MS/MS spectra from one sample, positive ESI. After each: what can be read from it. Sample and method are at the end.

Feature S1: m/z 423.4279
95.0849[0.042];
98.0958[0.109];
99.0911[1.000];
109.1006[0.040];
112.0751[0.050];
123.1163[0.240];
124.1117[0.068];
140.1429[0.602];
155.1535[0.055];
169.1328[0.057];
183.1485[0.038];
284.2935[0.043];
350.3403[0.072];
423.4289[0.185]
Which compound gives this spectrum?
Tentatively N-(2,2,6,6-tetramethylpiperidin-4-yl)octadecanamide, CCCCCCCCCCCCCCCCCC(=O)NC1CC(C)(C)NC(C)(C)C1 or a related isomer (C27H54N2O, [M+H]+). (p = 0.65). Retention time: 1933 s.
Candidates for C27H54N2O [M+H]+, with the chance of each: N-(2,2,6,6-tetramethylpiperidin-4-yl)octadecanamide, CCCCCCCCCCCCCCCCCC(=O)NC1CC(C)(C)NC(C)(C)C1 (0.65) | none of these (0.35)

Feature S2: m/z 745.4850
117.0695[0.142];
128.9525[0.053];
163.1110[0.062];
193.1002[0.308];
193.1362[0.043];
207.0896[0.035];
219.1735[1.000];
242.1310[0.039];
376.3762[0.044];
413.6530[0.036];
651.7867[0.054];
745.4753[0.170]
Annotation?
Tentatively CC(C)(C)c1cc(O)ccc1Cn1c(=O)n(Cc2cc(C(C)(C)C)c(O)c(C(C)(C)C)c2)c(=O)n(Cc2cc(C(C)(C)C)c(O)c(C(C)(C)C)c2)c1=O or a related isomer (C44H61N3O6, [M+NH4]+). This ion alone may not settle the call. (p = 0.50). Retention time: 1938 s.

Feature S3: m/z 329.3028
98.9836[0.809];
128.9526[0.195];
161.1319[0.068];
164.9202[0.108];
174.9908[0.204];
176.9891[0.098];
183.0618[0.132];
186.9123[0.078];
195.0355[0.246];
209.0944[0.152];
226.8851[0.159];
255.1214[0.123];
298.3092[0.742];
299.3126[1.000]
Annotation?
Ion formula probably C20H41O3+. This scan alone may not settle the call. Retention time: 1947 s.

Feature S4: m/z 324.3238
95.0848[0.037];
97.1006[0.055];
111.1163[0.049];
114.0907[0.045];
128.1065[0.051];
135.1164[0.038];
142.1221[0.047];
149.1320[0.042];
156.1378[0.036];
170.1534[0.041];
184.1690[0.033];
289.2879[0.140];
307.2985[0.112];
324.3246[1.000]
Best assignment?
Ion C21H42NO+, likely [M+H]+ of C21H41NO; structure open. Likely class: Fatty Acyls. (p = 0.94). Retention time: 1951 s.

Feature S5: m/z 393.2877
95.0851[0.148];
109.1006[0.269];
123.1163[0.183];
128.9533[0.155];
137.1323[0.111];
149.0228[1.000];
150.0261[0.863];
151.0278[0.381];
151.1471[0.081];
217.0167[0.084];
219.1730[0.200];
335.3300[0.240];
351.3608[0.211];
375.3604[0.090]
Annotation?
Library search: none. No formula scored well. Low-mass fragments fit 151.1471 C11H19+, 137.1323 C10H17+, 123.1163 C9H15+, 109.1006 C8H13+, 95.0851 C7H11+. Retention time: 1955 s.

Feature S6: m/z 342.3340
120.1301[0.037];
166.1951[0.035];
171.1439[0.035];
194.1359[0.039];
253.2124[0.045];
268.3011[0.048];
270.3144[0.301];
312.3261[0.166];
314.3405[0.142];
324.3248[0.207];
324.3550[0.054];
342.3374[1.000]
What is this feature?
Ion C21H44NO2+, likely [M+H]+ of C21H43NO2; structure open. (p = 0.85). Retention time: 1957 s.
Candidates for C21H43NO2 [M+H]+, with the chance of each: CCCCCCCCCCCCCCCCCCNC(=O)CCO (in silico) (0.13) | none of these (0.87)

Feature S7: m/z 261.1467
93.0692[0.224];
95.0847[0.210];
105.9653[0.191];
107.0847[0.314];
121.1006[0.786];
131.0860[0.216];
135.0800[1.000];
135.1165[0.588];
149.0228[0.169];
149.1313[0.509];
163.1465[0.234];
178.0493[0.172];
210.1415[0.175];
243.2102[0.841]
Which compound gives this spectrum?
Ion formula probably C16H21O3+. (p = 0.81). Retention time: 1959 s.

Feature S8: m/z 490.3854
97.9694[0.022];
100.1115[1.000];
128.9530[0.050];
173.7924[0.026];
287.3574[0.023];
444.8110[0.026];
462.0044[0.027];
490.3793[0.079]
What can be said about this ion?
Ion formula probably C30H52NO4+. (p = 0.83). Retention time: 1971 s.

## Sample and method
Source: Homo sapiens
Mass spectrometer: LTQ Orbitrap Velos
Preparation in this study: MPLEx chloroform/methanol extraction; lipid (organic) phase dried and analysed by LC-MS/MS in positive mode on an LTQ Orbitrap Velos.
This injection: treatment: icMERS-CoV infection; material: Calu-3 2B4 cells; time: 18 hours; method: lipidomics, positive mode
Dataset: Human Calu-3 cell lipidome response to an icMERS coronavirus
